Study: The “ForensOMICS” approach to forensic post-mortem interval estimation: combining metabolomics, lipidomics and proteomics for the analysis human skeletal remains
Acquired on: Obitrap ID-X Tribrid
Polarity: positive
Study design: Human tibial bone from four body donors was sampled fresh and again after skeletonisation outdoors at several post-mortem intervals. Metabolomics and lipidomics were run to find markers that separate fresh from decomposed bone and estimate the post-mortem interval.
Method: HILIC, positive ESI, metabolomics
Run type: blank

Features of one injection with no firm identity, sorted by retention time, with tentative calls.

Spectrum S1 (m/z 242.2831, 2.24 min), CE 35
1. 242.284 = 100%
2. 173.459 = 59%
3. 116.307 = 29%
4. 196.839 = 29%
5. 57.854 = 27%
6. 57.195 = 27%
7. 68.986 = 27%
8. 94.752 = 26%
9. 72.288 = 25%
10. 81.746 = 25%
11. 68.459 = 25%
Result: Ion formula C16H36N+; adduct and structure open. A better scan would help confirm this. Some main peaks are unassigned, so the spectrum may be mixed.

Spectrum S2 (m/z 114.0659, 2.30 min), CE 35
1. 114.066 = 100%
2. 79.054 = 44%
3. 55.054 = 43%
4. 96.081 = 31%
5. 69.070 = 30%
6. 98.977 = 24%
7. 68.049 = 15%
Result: Likely formula C4H7N3O ([M+H]+, ion C4H8N3O+).

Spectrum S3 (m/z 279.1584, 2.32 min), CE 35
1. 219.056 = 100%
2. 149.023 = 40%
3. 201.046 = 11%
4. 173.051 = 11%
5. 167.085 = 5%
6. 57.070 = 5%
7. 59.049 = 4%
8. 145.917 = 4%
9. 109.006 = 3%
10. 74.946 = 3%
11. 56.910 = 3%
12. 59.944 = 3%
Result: Ion formula C16H23O4+; adduct and structure open. The spectrum may be mixed.

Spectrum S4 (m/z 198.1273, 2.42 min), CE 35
1. 91.054 = 100% = C7H7+ loss of C7H9N
2. 147.359 = 9%
3. 147.352 = 7%
4. 173.457 = 7%
5. 173.464 = 6%
6. 147.371 = 5%
7. 147.331 = 5%
8. 147.340 = 5%
9. 113.494 = 5%
10. 71.571 = 5%
11. 126.345 = 5%
12. 94.791 = 4%
13. 138.763 = 4%
14. 58.809 = 4%
15. 65.349 = 4%
16. 83.674 = 4%
17. 71.171 = 4%
18. 62.900 = 4%
Result: Ion formula C14H16N+; adduct and structure open. A better scan would help confirm this.

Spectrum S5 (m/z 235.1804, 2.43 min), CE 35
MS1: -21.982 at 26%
1. 86.096 = 100% = C5H12N+ loss of C9H11NO
2. 235.180 = 14% = precursor
3. 57.070 = 10% = C4H9+ loss of C10H14N2O
4. 78.072 = 7%
5. 121.944 = 7%
Result: Tentative composition C14H23N2O+.

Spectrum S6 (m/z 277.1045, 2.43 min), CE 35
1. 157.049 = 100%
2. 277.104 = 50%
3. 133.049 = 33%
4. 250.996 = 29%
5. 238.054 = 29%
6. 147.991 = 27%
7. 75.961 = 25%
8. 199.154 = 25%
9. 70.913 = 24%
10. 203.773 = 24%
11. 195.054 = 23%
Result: Ion formula C10H22KO6+; adduct and structure open. Another ion of the same compound would help confirm this.

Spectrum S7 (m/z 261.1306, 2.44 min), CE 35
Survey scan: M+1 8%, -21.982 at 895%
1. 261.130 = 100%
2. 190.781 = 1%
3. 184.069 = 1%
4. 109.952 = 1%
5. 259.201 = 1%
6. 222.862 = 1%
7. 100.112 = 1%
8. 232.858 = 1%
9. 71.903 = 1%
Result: Ion formula C10H22NaO6+; adduct and structure open. Another ion of the same compound would help confirm this.

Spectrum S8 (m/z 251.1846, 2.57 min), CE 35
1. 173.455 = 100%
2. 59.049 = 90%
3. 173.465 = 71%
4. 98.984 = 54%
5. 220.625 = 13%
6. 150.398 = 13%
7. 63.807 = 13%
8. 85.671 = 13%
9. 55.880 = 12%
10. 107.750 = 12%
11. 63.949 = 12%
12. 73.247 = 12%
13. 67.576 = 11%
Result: Ion formula C12H27O5+; adduct and structure open. A better scan would help confirm this. Some main peaks are unassigned, so the spectrum may be mixed. The spectrum may be mixed.

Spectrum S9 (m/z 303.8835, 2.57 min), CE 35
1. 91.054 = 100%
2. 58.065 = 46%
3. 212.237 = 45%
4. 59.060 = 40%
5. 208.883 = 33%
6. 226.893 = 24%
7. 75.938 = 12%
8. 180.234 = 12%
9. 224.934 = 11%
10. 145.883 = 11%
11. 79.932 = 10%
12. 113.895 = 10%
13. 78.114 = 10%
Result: Unknown. The spectrum may be mixed.

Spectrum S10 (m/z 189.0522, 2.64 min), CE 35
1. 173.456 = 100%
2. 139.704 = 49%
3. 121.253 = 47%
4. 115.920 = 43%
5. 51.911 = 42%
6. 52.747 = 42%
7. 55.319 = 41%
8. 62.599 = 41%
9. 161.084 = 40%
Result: Ion formula C6H14KO4+; adduct and structure open. Another ion of the same compound would help confirm this. Some main peaks are unassigned, so the spectrum may be mixed.

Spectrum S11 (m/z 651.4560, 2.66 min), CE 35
1. 89.059 = 100%
2. 133.086 = 53%
3. 177.111 = 28%
4. 87.044 = 23% = C4H7O2+
5. 562.674 = 22%
6. 472.090 = 21%
7. 438.318 = 21% = C25H44NO5+
8. 543.892 = 21%
9. 80.054 = 20%
10. 296.215 = 20%
11. 318.236 = 20%
Result: A weak lead: FA 16:2;O amide of glycine, C18H31NO4, [2M+H]+. Another ion of the same compound would help confirm this. The spectrum may be mixed.

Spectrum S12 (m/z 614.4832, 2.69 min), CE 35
1. 415.254 = 100% = C18H39O10+ loss of C13H29N
2. 89.059 = 88% = C4H9O2+
3. 87.044 = 84% = C4H7O2+
4. 133.086 = 66% = C6H13O3+
5. 564.003 = 35%
6. 92.873 = 34%
7. 430.681 = 32%
8. 91.055 = 31% = C7H7+
9. 107.927 = 31%
10. 157.897 = 29%
Result: Tentative composition C31H68NO10+.
Possible structures for C31H64O10 [M+NH4]+ (probability): CCCCCCCCCCCCCOCCOCCOCCOCCOCCOCCOCCOCCOCCO: 0.22; something else: 0.78

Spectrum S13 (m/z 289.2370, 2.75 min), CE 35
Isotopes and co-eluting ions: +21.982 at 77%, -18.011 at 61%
1. 171.138 = 100% = C10H19O2+ loss of C6H14O2
2. 57.070 = 76% = C4H9+
3. 83.054 = 27%
4. 152.132 = 26%
5. 109.852 = 25%
6. 267.310 = 23%
7. 148.097 = 22%
8. 97.040 = 22%
9. 123.992 = 21%
Result: Tentative composition C16H33O4+.
Possible structures for C16H32O4 [M+H]+ (probability): 2-(2-butoxyethoxy)ethyl octanoate, CCCCCCCC(=O)OCCOCCOCCCC: 0.16; 2-(2-butoxyethoxy)ethyl 2-ethyl-4-methylpentanoate, CCCCOCCOCCOC(=O)C(CC)CC(C)C: 0.03; something else: 0.81

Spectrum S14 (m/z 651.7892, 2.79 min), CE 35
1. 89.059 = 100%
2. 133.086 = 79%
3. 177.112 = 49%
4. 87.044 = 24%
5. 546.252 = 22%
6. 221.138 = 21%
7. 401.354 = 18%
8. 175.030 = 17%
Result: Not annotated.

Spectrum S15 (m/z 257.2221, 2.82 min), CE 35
1. 72.081 = 100% = C4H10N+ loss of C10H19NO2
2. 257.222 = 98% = precursor
3. 170.117 = 58% = C9H16NO2+ loss of C5H13N
4. 86.956 = 47%
5. 205.809 = 33%
6. 159.952 = 31%
7. 107.111 = 31%
8. 87.017 = 26% = C2H3N2O2+ loss of C12H26
Result: Tentative composition C14H29N2O2+. A better scan would help confirm this.

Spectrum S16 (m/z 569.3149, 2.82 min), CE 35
1. 89.059 = 100% = C4H9O2+ (*CCOCCO)
2. 569.314 = 81% = precursor
3. 133.085 = 67% = C6H13O3+ (*CCOCCOCCO)
4. 88.997 = 27%
5. 177.112 = 25% = C8H17O4+ (*CCOCCOCCOCCO)
6. 163.948 = 22%
7. 348.725 = 22%
8. 308.663 = 21%
9. 85.057 = 20%
Result: Likely dodecaethylene glycol, OCCOCCOCCOCCOCCOCCOCCOCCOCCOCCOCCOCCO (C24H50O13, [M+Na]+). Likely class: Organooxygen compounds. The spectrum may be mixed.
Possible structures for C24H50O13 [M+Na]+ (probability): dodecaethylene glycol, OCCOCCOCCOCCOCCOCCOCCOCCOCCOCCOCCOCCO: 0.83; something else: 0.17

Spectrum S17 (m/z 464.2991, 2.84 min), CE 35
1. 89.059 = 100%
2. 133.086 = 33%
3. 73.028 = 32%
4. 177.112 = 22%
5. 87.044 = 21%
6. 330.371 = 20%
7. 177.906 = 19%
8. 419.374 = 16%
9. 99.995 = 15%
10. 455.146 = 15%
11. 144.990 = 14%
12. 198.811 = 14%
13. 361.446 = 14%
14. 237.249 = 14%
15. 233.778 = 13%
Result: Tentative formulas, best first: C26H42NO6+ (score 0.17, explains 44%). The spectrum may be mixed.

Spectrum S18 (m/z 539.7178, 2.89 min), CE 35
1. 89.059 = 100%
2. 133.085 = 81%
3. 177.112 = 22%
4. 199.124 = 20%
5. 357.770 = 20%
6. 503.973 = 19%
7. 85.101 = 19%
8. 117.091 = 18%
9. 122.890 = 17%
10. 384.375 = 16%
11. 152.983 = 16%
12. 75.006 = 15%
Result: No confident match or formula.

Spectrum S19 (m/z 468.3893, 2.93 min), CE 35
1. 89.059 = 100%
2. 133.086 = 64%
3. 283.175 = 56% = C12H27O7+ loss of C12H27N
4. 177.111 = 33%
5. 169.123 = 22% = C10H17O2+
6. 371.163 = 22%
7. 73.028 = 21% = C3H5O2+
8. 356.300 = 19%
9. 283.764 = 19%
10. 180.170 = 17%
Result: Likely formula C24H50O7 ([M+NH4]+, ion C24H54NO7+). Likely class: Organooxygen compounds. The spectrum may be mixed.
Possible structures for C24H50O7 [M+NH4]+ (probability): Hexaethylene glycol monododecyl ether, CCCCCCCCCCCCOCCOCCOCCOCCOCCOCCO: 0.14; CCCCCCCCCCC(C)OCCOCCOCCOCCOCCOCCO (in silico): 0.10; CC(C)CC(C)CC(CC(C)C)OCCOCCOCCOCCOCCOCCO: 0.05; something else: 0.71

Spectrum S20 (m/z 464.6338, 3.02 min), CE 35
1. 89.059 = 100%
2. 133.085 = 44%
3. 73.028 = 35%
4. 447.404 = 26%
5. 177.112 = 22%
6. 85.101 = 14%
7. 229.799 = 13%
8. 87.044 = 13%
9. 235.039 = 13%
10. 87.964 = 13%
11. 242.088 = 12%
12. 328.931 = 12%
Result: No confident match or formula. The spectrum may be mixed.

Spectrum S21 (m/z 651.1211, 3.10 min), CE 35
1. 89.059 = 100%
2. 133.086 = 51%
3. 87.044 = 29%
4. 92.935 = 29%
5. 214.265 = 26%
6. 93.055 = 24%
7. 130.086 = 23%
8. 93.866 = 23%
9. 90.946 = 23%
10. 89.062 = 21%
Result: No confident match or formula. The spectrum may be mixed.

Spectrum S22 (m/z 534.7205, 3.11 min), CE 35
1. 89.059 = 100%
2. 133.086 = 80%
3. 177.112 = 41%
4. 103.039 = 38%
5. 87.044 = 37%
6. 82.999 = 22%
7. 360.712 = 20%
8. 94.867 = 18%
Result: No confident match or formula.
